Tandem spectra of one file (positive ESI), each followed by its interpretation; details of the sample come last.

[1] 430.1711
msms = {57.0706: (10, "C4H9+"), 69.9353: 2, 74.0971: 100, 81.0709: 2, 83.0493: 2, 103.0395: 2, 111.0812: 2, 114.0919: 2, 129.0706: 2, 135.0800: 3, 161.0959: 3, 173.0959: 2, 179.0708: 2, 183.1176: 2, 187.0756: 2, 191.0712: 2, 201.0920: 2, 218.0543: 12, 231.1021: 2, 245.1189: 2, 259.1328: 2, 285.1125: 2, 289.1080: 2, 303.1224: 3, 303.3170: 2, 317.1035: 2, 331.1157: 4, 331.1545: 3, 335.0294: 2, 346.1111: 1, 349.1266: 4, 359.1095: 2, 377.1228: 4, 395.1351: 3}
-> Best ion formula, uncertain: C19H28NO10+. Eluted at 233 s.

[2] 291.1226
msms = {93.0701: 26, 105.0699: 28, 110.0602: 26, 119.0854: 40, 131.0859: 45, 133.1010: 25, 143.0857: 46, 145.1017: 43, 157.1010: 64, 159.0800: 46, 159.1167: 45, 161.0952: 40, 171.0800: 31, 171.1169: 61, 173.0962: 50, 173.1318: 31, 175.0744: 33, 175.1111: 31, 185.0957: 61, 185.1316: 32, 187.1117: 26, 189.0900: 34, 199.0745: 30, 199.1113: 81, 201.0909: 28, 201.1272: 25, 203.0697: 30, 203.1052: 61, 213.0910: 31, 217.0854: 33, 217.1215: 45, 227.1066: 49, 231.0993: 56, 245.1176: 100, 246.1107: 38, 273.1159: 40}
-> Precursor loses CH2O2 to 245.1176, CH2O2 + H2O to 227.1066, C5H8O4 to 159.0800. Low-mass fragments fit 173.0962 C12H13O+, 171.1169 C13H15+, 145.1017 C11H13+, 143.0857 C11H11+, 131.0859 C10H11+, 119.0854 C9H11+, 110.0602 C6H8NO+, 105.0699 C8H9+, 93.0701 C7H9+. No formula scored well. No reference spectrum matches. Eluted at 239 s.

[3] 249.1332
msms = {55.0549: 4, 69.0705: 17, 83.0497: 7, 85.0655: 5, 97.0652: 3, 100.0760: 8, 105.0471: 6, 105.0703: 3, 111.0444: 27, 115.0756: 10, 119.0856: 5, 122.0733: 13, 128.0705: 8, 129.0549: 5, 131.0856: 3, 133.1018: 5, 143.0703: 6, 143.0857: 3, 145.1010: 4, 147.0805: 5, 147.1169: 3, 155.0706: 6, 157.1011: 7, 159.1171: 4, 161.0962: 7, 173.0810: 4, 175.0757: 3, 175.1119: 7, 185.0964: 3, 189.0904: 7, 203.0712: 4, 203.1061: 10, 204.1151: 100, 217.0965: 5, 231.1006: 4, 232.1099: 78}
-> Composition C11H21O6+; not identified further. This scan alone may not settle the call. Eluted at 241 s.

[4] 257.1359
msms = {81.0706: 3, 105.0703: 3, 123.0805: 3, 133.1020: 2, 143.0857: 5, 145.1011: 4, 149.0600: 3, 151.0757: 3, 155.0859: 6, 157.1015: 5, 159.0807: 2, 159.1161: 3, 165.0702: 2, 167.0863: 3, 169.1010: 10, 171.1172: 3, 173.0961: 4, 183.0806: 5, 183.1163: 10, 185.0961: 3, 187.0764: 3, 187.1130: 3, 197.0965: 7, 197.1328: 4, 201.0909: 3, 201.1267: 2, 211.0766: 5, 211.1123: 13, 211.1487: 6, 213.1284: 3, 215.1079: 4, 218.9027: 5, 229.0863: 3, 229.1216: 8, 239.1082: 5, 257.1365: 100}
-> Low-mass fragments fit 171.1172 C13H15+, 167.0863 C13H11+, 157.1015 C12H13+, 155.0859 C12H11+, 145.1011 C11H13+, 143.0857 C11H11+, 133.1020 C10H13+, 105.0703 C8H9+. No formula scored well. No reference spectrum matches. Eluted at 254 s.

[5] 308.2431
msms = {57.0706: (6, "C4H9+"), 74.0970: 72, 79.0544: (5, "C6H7+"), 83.0496: (6, "C5H7O+"), 95.0493: (8, "C6H7O+"), 96.0816: 6, 105.0700: (7, "C8H9+"), 114.0916: 100, 131.0854: (7, "C10H11+"), 133.1019: (7, "C10H13+"), 147.1163: (5, "C11H15+"), 158.1048: 6, 160.1193: 6, 161.0968: (7, "C11H13O+"), 173.0973: 7, 204.1029: 7, 209.1647: 6, 216.1082: 9, 217.1228: 5, 218.1205: 5, 219.0468: 22, 220.1326: 9, 230.0803: 6, 230.1182: 7, 244.1009: 6, 244.1377: 6, 248.0952: 7, 248.1291: 8, 262.1117: 10, 262.1448: 17, 263.1460: 8, 272.1313: 5, 276.1209: 5, 290.1036: 10, 290.1400: 24, 303.3195: 6}
-> Best ion formula, uncertain: C15H34NO5+. The call may need more than this one scan. Eluted at 255 s.

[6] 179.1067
msms = {59.0499: (100, "C3H7O+"), 67.0546: (4, "C5H7+"), 79.0544: (4, "C6H7+"), 81.0702: (5, "C6H9+ (C5H6O2 lost)"), 83.0496: (8, "C5H7O+ (C6H8O lost)"), 91.0548: (32, "C7H7+ (C4H8O2 lost)"), 93.0701: (5, "C7H9+ (C4H6O2 lost)"), 95.0493: (5, "C6H7O+ (C5H8O lost)"), 95.0859: (8, "C7H11+ (C4H4O2 lost)"), 96.8966: 4, 96.9379: 4, 105.0703: (19, "C8H9+ (C3H6O2 lost)"), 107.0862: (12, "C8H11+ (C3H4O2 lost)"), 109.0648: (8, "C7H9O+ (C4H6O lost)"), 109.1016: 3, 119.0488: 4, 119.0858: (90, "C9H11+ (C2H4O2 lost)"), 121.0652: (21, "C8H9O+ (C3H6O lost)"), 123.0437: 4, 123.0805: (6, "C8H11O+ (C3H4O lost)"), 123.1168: (5, "C9H15+ (C2O2 lost)"), 128.9508: 4, 132.9586: 3, 133.0648: (17, "C9H9O+ (C2H6O lost)"), 133.1014: (28, "C10H13+ (CH2O2 lost)"), 137.0599: (6, "C8H9O2+ (C3H6 lost)"), 137.0962: (14, "C9H13O+ (C2H2O lost)"), 137.9231: 5, 140.9507: 5, 151.0754: (10, "C9H11O2+ (C2H4 lost)"), 151.1116: (8, "C10H15O+ (CO lost)"), 155.9337: 11, 155.9749: 17, 161.0594: 6, 161.0960: (35, "C11H13O+ (H2O lost)"), 179.1063: (96, "precursor")}
-> Likely formula C11H14O2 ([M+H]+, ion C11H15O2+). Eluted at 282 s.

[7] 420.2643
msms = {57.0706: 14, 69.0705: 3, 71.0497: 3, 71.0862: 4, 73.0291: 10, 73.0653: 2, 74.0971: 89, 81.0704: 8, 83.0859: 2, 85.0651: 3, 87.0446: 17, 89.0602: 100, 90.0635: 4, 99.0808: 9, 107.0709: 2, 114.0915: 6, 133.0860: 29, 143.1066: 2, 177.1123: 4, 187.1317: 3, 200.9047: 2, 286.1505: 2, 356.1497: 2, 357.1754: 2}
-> Low-mass fragments fit 133.0860 C6H13O3+, 114.0915 C6H12NO+, 99.0808 C6H11O+, 89.0602 C4H9O2+, 87.0446 C4H7O2+, 81.0704 C6H9+, 74.0971 C4H12N+. Possible markers: 133.0860 (polyethylene glycol unit), 89.0602 (polyethylene glycol unit). No formula scored well. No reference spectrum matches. Eluted at 323 s.

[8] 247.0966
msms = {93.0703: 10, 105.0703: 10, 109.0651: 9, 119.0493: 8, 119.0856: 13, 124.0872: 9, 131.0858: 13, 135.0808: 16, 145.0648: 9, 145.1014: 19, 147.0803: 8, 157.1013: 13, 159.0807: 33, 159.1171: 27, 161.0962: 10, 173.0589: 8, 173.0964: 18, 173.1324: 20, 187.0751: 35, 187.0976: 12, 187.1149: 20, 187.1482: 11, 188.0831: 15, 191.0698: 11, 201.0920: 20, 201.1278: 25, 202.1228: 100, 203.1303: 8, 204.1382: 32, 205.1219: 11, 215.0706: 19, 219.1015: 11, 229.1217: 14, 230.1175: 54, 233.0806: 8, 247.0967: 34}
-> Composition C14H15O4+; not identified further. May be an in-source fragment. Eluted at 327 s.

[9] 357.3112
msms = {74.0971: (11, "C4H12N+"), 79.0549: 3, 83.0495: 3, 93.0702: 4, 97.0657: 3, 119.0854: 3, 123.0808: 3, 135.0804: (4, "C9H11O+"), 143.0857: 3, 145.1015: 3, 157.1013: 4, 159.0801: 3, 172.1696: (100, "C10H22NO+"), 181.1010: 4, 183.1168: (4, "C14H15+"), 185.0945: 3, 195.1168: 3, 197.1330: 4, 199.1121: 3, 209.1325: 3, 211.1109: 4, 217.9715: 12, 221.1327: 3, 223.1125: 5, 223.1485: 3, 237.1279: 4, 251.1070: 3, 251.1434: 4, 253.1227: 3, 269.1173: 3, 283.1330: 4, 283.1677: 3, 293.1524: 3, 311.1634: 6, 339.1214: 3, 339.1599: 5}
-> Best ion formula, uncertain: C20H41N2O3+. Eluted at 331 s.

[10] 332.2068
msms = {67.0549: 4, 69.0339: (4, "C4H5O+"), 74.0968: 13, 81.0703: 4, 89.0602: (62, "C4H9O2+ (*CCOCCO)"), 89.9174: 4, 91.0548: (4, "C7H7+"), 93.0706: (15, "C7H9+"), 95.0495: (4, "C6H7O+ (*Oc1ccccc1)"), 95.0861: 3, 107.0856: 4, 119.0858: (7, "C9H11+"), 121.0651: (100, "C8H9O+ (*CCOc1ccccc1)"), 122.0599: 9, 123.0677: 8, 133.0860: (25, "C6H13O3+ (*CCOCCOCCO)"), 135.0797: 4, 140.0706: 20, 147.0803: (7, "C10H11O+"), 165.0910: (31, "C10H13O2+ (*CCOCCOc1ccccc1)"), 177.1111: 4, 209.1163: 9, 212.1510: 4, 218.8312: 17, 226.1303: 4, 244.1402: 5, 254.1162: 4, 258.1539: 4, 268.1381: 6, 286.1493: 10, 286.1829: 6, 303.3331: 5, 308.9014: 4, 314.1405: 9, 314.1783: 4, 315.1796: 8}
-> Likely 2-[2-[2-[2-(2-phenoxyethoxy)ethoxy]ethoxy]ethoxy]ethanol, OCCOCCOCCOCCOCCOc1ccccc1 (C16H26O6, [M+NH4]+). Class: Phenol ethers. Eluted at 340 s.
Possible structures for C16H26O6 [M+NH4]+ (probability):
  2-[2-[2-[2-(2-phenoxyethoxy)ethoxy]ethoxy]ethoxy]ethanol, OCCOCCOCCOCCOCCOc1ccccc1: 72%
  other: 28%

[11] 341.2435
msms = {56.0502: (6, "C3H6N+"), 57.0706: (5, "C4H9+"), 67.0550: (5, "C5H7+"), 74.0970: (14, "C4H12N+"), 81.0706: (5, "C6H9+"), 93.0701: (5, "C7H9+"), 95.0859: (7, "C7H11+"), 107.0859: (5, "C8H11+"), 109.0651: (6, "C7H9O+"), 109.1013: (9, "C8H13+"), 119.0856: (8, "C9H11+"), 121.1015: (7, "C9H13+"), 123.0806: (6, "C8H11O+"), 133.1013: (8, "C10H13+"), 135.0808: (6, "C9H11O+"), 137.0964: (7, "C9H13O+"), 143.0858: (5, "C11H11+"), 145.1010: (5, "C11H13+"), 147.0809: (5, "C10H11O+"), 154.1227: (100, "C9H16NO+"), 159.1169: (5, "C12H15+"), 171.1493: (52, "C9H19N2O+"), 173.0963: (6, "C12H13O+"), 181.1018: (5, "C14H13+"), 199.1118: 6, 203.1069: 5, 213.0916: 5, 221.1346: 6, 223.1119: 5, 225.1269: 5, 253.1223: 7, 267.1382: 7, 267.1723: 5, 281.1166: 5, 295.1334: 6, 295.1696: 7}
-> Likely formula C18H32N2O4 ([M+H]+, ion C18H33N2O4+). This scan alone may not settle the call. Eluted at 345 s.

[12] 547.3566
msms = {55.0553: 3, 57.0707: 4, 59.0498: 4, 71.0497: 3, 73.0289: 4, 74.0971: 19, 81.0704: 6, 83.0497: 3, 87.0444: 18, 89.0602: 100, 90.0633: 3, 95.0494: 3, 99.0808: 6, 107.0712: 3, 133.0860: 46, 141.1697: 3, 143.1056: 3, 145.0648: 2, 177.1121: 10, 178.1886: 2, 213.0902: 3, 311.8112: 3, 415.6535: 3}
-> Low-mass fragments fit 133.0860 C6H13O3+, 99.0808 C6H11O+, 89.0602 C4H9O2+, 87.0444 C4H7O2+, 81.0704 C6H9+, 74.0971 C4H12N+. Possible markers: 133.0860 (polyethylene glycol unit), 89.0602 (polyethylene glycol unit). No formula scored well. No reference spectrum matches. Eluted at 345 s.

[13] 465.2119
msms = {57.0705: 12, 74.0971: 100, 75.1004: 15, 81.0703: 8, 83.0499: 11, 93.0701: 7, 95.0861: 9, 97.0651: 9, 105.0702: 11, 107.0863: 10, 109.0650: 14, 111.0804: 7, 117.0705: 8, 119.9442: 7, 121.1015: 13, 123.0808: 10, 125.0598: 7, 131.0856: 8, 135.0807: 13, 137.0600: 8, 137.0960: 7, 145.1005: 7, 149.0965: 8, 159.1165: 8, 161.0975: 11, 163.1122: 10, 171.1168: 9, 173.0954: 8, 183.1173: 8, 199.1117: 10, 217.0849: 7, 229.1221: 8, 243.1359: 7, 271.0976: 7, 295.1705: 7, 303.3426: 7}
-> Best ion formula, uncertain: C24H33O9+. This scan alone may not settle the call. Eluted at 351 s.

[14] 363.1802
msms = {74.0969: 58, 83.0497: (54, "C5H7O+"), 107.0859: (48, "C8H11+"), 133.1016: (63, "C10H13+"), 145.1015: (72, "C11H13+"), 157.1009: (71, "C12H13+"), 159.1167: (61, "C12H15+"), 171.1167: (84, "C13H15+"), 173.0964: (53, "C12H13O+"), 185.1326: (61, "C14H17+"), 187.1117: (56, "C13H15O+"), 197.1324: (58, "C15H17+"), 199.1116: (63, "C14H15O+"), 201.1279: (54, "C14H17O+"), 213.1273: (58, "C15H17O+"), 215.1066: (80, "C14H15O2+"), 225.1274: (48, "C16H17O+"), 229.1223: (61, "C15H17O2+"), 239.1427: (52, "C17H19O+"), 243.1377: (70, "C16H19O2+"), 253.1222: (55, "C17H17O2+"), 257.1173: (63, "C16H17O3+"), 257.1528: 73, 271.1333: (67, "C17H19O3+ (C3H8O3 lost)"), 271.1695: (72, "C18H23O2+ (C2H4O4 lost)"), 281.1545: (54, "C19H21O2+ (CH6O4 lost)"), 285.1125: (48, "C17H17O4+ (C3H10O2 lost)"), 285.1482: 62, 299.1273: 51, 299.1640: 100, 317.1382: 62, 317.1763: (79, "C19H25O4+ (CH2O2 lost)"), 327.1585: 56, 345.1320: 53, 345.1707: (70, "C20H25O5+ (H2O lost)"), 363.1821: (65, "precursor")}
-> Likely formula C20H26O6 ([M+H]+, ion C20H27O6+). Eluted at 354 s.

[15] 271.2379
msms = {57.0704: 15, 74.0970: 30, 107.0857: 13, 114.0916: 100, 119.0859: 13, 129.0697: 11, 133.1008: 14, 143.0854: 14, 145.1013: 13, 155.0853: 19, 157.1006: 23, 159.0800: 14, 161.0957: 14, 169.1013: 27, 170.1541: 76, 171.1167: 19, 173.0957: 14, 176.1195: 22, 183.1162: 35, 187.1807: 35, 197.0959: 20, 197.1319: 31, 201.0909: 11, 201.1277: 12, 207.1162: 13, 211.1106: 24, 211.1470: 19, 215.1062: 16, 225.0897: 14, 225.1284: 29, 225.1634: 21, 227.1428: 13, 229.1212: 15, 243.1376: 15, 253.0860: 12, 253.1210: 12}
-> Composition C15H31N2O2+; not identified further. This scan alone may not settle the call. Eluted at 366 s.

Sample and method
Source given for the study: environmental samples
Mass spectrometer: Q Exactive
Preparation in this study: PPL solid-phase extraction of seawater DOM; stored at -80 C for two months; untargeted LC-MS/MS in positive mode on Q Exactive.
Depth: 125m
Setting: shipboard incubation experiment
Material: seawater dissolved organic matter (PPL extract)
Time: start (T0)
Method: LC-MS/MS positive mode, Q Exactive
Title: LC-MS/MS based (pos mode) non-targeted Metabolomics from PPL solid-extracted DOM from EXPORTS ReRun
Keywords: dom, EXPORTS, Marine Metabolomics
Accession: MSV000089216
